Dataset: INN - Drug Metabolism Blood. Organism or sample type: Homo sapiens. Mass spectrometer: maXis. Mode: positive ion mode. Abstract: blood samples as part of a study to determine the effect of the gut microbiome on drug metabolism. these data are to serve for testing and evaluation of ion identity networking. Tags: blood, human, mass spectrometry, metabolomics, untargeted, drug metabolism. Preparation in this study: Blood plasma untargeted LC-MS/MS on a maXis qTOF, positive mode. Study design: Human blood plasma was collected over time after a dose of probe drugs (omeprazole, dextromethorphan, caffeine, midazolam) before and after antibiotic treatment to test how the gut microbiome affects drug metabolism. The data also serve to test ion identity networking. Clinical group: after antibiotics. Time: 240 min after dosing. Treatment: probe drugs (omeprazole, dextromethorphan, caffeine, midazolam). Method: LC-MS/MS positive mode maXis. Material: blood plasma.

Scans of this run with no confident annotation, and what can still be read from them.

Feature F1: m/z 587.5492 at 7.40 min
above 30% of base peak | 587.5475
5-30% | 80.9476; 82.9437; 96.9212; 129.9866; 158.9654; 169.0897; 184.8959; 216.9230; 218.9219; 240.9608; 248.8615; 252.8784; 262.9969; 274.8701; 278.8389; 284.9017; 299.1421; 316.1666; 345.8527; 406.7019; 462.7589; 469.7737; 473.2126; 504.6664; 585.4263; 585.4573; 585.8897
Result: Ion formula C36H72N2NaO2+; adduct and structure open. Another ion of the same compound would help confirm this.

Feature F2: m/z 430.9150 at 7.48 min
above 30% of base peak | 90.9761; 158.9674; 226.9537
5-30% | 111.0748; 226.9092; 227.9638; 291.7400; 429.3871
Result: Likely inorganic or metal-containing ion. (p = 0.80)

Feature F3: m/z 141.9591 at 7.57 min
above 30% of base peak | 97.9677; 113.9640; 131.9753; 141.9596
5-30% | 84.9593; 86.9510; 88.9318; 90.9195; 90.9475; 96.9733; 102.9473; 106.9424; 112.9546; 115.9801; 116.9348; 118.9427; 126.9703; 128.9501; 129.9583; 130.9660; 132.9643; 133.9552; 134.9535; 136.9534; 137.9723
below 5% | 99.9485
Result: Likely inorganic or metal-containing ion. (p = 0.80)

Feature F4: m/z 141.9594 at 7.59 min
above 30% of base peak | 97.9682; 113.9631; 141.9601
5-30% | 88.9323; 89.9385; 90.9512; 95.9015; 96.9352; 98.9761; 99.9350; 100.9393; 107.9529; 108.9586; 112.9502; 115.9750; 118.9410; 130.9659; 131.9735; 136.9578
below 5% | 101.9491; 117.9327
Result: Likely inorganic or metal-containing ion. (p = 0.80)

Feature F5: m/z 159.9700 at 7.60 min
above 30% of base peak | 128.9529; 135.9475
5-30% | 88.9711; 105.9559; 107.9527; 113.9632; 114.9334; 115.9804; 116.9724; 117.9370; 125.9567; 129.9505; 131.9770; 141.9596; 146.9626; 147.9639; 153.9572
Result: Likely inorganic or metal-containing ion. (p = 0.80)
